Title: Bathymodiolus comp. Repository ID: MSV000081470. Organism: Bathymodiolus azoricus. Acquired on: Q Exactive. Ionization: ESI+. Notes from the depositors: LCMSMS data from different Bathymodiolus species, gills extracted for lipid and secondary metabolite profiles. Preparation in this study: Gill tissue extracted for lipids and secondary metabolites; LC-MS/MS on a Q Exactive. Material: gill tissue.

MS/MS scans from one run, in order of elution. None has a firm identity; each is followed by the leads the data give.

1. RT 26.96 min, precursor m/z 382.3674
- abundant [50-100%]: 60.045 [C2H6NO+]	364.357 [C24H46NO+]
- less abundant [15-50%]: 59.050 [C3H7O+]	67.055 [C5H7+]	69.071 [C5H9+]	81.071 [C6H9+]	95.086 [C7H11+]	101.060 [C5H9O2+]	311.188
- low abundance [0-15%]: 57.071 [C4H9+]	83.086 [C6H11+]	109.101 [C8H13+]	115.076 [C6H11O2+]	121.101 [C9H13+]	135.117 [C10H15+]	293.178	319.126	320.144	321.141	346.347 [C24H44N+]	365.361	382.367 [C24H48NO2+ precursor]
ID: Likely formula C24H47NO2 ([M+H]+, ion C24H48NO2+).

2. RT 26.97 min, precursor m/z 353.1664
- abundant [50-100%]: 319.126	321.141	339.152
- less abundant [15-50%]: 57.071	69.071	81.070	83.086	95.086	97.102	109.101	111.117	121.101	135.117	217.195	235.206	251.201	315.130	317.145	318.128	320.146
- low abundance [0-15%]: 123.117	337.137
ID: Neutral losses: CH4O to 321.141. Low-mass fragments fit 135.117 C10H15+, 123.117 C9H15+, 121.101 C9H13+, 111.117 C8H15+, 109.101 C8H13+, 97.102 C7H13+, 95.086 C7H11+, 83.086 C6H11+, 81.070 C6H9+, 69.071 C5H9+.

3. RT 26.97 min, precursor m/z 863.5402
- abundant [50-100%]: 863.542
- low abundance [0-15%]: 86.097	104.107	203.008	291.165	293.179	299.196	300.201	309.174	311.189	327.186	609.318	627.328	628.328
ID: Low-mass fragments fit 104.107 C5H14NO+, 86.097 C5H12N+. Possible markers: 104.107 (choline).

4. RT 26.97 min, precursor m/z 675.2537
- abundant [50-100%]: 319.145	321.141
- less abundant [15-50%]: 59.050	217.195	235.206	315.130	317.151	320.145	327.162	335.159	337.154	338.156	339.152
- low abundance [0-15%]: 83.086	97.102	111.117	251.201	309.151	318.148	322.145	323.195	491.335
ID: Low-mass fragments fit 111.117 C8H15+, 97.102 C7H13+, 83.086 C6H11+.

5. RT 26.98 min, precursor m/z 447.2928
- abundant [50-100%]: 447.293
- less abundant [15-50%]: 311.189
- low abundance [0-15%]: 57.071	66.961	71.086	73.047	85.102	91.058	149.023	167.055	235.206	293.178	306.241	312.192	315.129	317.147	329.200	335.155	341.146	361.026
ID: Ion formula C21H44NaO8+; adduct and structure open. This ion alone may not settle the call.

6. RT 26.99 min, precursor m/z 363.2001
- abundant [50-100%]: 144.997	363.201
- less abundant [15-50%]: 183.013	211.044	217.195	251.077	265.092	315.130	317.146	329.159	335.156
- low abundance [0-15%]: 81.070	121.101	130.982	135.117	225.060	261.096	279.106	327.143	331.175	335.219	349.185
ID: Neutral losses: CH4O to 331.175. Low-mass fragments fit 135.117 C10H15+, 121.101 C9H13+, 81.070 C6H9+.

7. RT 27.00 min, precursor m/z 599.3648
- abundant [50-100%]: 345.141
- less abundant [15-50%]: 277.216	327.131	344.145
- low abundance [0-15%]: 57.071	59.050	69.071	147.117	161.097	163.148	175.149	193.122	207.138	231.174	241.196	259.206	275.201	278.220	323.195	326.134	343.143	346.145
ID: Low-mass fragments fit 147.117 C11H15+, 59.050 C3H7O+.

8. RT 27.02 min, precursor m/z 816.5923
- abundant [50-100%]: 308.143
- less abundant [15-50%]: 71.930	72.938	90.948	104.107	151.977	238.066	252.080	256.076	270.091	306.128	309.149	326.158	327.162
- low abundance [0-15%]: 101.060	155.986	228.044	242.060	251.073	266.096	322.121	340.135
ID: Low-mass fragments fit 104.107 C5H14NO+, 101.060 C5H9O2+. Possible markers: 104.107 (choline).

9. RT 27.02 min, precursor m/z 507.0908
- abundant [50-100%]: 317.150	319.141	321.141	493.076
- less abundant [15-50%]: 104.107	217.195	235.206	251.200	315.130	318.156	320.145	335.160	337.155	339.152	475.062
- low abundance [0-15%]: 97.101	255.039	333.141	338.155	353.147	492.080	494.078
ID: Low-mass fragments fit 104.107 C5H14NO+, 97.101 C7H13+. Possible markers: 104.107 (choline).

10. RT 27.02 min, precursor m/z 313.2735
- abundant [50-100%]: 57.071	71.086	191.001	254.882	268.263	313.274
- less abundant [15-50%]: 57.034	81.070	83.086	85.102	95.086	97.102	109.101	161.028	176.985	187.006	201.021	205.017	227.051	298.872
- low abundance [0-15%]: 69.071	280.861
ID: Best ion formula, uncertain: C19H37O3+. Possibly formed in the source.

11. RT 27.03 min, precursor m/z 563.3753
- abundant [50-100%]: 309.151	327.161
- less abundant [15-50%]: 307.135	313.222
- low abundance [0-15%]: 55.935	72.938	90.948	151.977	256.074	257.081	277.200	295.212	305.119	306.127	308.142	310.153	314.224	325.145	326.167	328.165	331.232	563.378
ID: Best ion formula, uncertain: C27H56NaO10+. This ion alone may not settle the call.

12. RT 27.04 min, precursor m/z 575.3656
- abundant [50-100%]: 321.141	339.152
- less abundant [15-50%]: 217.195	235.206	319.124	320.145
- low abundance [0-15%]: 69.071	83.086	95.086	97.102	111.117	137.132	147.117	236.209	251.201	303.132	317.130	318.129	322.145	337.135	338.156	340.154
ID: Low-mass fragments fit 111.117 C8H15+, 97.102 C7H13+, 83.086 C6H11+, 69.071 C5H9+.

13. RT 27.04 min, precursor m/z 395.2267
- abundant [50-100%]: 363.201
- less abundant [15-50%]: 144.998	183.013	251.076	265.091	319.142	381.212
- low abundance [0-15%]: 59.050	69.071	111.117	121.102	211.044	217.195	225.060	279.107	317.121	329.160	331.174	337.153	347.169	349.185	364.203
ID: Neutral losses: CH4O to 363.201. Low-mass fragments fit 121.102 C9H13+, 111.117 C8H15+, 69.071 C5H9+.

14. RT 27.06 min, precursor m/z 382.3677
- abundant [50-100%]: 60.045 [C2H6NO+]	364.357 [C24H46NO+]
- less abundant [15-50%]: 81.070 [C6H9+]	95.086 [C7H11+]	311.190
- low abundance [0-15%]: 57.071 [C4H9+]	59.050 [C3H7O+]	67.055 [C5H7+]	69.071 [C5H9+]	83.086 [C6H11+]	93.070 [C7H9+]	97.102 [C7H13+]	101.060 [C5H9O2+]	109.101 [C8H13+]	121.101 [C9H13+]	123.117 [C9H15+]	135.117 [C10H15+]	320.144	321.141	346.347 [C24H44N+]	365.361	382.369 [C24H48NO2+ precursor]
ID: Likely formula C24H47NO2 ([M+H]+, ion C24H48NO2+).

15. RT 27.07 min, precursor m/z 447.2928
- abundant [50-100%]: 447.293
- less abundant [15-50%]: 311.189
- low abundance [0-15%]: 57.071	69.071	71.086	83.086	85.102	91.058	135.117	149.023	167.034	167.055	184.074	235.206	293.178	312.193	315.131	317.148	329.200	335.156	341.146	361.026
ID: Best ion formula, uncertain: C21H44NaO8+. This ion alone may not settle the call.

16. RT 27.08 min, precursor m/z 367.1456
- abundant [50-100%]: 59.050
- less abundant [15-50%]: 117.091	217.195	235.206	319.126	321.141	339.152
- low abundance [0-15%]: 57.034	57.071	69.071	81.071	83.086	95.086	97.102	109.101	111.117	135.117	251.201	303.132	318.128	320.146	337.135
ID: Neutral losses: CO to 339.152, CH2O2 to 321.141. Low-mass fragments fit 135.117 C10H15+, 117.091 C6H13O2+, 111.117 C8H15+, 109.101 C8H13+, 97.102 C7H13+, 95.086 C7H11+, 83.086 C6H11+, 81.071 C6H9+, 69.071 C5H9+.

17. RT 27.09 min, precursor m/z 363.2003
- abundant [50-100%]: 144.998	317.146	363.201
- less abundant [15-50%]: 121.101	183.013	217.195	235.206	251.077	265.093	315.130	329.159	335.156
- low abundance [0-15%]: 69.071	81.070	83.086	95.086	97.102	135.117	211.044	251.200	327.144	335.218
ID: Low-mass fragments fit 135.117 C10H15+, 121.101 C9H13+, 97.102 C7H13+, 95.086 C7H11+, 83.086 C6H11+, 81.070 C6H9+, 69.071 C5H9+.

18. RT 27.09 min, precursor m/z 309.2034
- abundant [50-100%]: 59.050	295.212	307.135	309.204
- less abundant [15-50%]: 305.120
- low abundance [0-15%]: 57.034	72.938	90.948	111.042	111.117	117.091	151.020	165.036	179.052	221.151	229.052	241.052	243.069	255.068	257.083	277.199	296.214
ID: Best ion formula, uncertain: C16H30NaO4+. This spectrum alone may not be enough to confirm it. Much of the strong signal is not assigned to this ion.

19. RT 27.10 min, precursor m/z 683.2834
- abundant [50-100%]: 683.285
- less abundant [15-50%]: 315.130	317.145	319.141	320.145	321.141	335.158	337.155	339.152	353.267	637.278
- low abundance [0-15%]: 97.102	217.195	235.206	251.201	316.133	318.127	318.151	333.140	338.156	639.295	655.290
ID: Neutral losses: CO to 655.290, CO2 to 639.295. Low-mass fragments fit 97.102 C7H13+.

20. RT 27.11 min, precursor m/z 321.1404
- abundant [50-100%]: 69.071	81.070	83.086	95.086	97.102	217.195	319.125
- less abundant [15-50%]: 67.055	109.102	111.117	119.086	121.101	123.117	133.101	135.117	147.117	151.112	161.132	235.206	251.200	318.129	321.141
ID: Low-mass fragments fit 151.112 C10H15O+, 135.117 C10H15+, 133.101 C10H13+, 123.117 C9H15+, 121.101 C9H13+, 119.086 C9H11+, 111.117 C8H15+, 109.102 C8H13+, 97.102 C7H13+, 95.086 C7H11+, 83.086 C6H11+, 81.070 C6H9+, 69.071 C5H9+, 67.055 C5H7+.

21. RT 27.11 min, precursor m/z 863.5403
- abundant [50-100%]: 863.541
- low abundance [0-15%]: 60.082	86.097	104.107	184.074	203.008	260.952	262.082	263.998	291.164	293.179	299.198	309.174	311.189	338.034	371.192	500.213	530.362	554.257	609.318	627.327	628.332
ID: Low-mass fragments fit 104.107 C5H14NO+, 86.097 C5H12N+. Possible markers: 104.107 (choline).

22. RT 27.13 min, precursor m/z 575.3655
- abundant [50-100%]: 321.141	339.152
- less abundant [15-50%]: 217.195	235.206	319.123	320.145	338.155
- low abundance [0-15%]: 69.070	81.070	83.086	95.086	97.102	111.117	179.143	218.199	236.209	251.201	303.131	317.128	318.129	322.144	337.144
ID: Low-mass fragments fit 111.117 C8H15+, 97.102 C7H13+, 95.086 C7H11+, 83.086 C6H11+, 81.070 C6H9+, 69.070 C5H9+.
